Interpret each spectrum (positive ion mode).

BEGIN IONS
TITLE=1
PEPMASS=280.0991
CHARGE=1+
262.0894 100 C14H16NO2S+ (loss of H2O)
218.0292 19
218.0021 14
231.0712 10 C13H13NOS+•
262.1204 6
280.0956 5
244.0793 5 C14H14NOS+ (loss of 2 H2O)
146.0603 4
68.0218 3
END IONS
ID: Best ion formula, uncertain: C14H18NO3S+. Eluted at 138 s.

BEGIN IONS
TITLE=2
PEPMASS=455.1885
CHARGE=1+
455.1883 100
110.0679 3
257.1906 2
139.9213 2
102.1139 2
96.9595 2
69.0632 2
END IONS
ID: Ion formula C20H32NaO10+; adduct and structure open. This ion alone may not settle the call. Eluted at 242 s.

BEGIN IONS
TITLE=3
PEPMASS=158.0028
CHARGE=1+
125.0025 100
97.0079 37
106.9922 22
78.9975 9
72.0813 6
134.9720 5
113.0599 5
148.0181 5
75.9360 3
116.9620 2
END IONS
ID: No confident match or formula. Eluted at 494 s.

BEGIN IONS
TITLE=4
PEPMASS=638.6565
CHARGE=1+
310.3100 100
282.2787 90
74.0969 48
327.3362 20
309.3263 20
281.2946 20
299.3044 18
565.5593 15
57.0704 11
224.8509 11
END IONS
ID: Small ions: 74.0969 C4H12N+, 57.0704 C4H9+. Candidate ion formulas, none certain: C40H84N3O2+, score 0.14. Eluted at 410 s.

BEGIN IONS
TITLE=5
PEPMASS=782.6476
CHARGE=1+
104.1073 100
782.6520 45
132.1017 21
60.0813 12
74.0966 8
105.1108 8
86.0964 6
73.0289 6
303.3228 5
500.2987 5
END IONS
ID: Small ions: 132.1017 C6H14NO2+, 104.1073 C5H14NO+, 86.0964 C5H12N+, 74.0966 C4H12N+, 73.0289 C3H5O2+, 60.0813 C3H10N+. Commonly read as 104.1073 (choline), though other structures fit. Eluted at 465 s.

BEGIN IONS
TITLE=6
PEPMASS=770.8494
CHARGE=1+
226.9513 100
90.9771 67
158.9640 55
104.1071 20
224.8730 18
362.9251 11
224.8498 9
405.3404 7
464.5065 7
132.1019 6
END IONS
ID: Small ions: 132.1019 C6H14NO2+, 104.1071 C5H14NO+. Commonly read as 104.1071 (choline), though other structures fit. Eluted at 393 s.

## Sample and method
Sample origin: Escherichia coli
MS platform: Q Exactive HF
Preparation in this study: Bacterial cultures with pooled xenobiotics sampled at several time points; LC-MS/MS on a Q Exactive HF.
Run details: method: Q Exactive HF; time: time point 0
Project: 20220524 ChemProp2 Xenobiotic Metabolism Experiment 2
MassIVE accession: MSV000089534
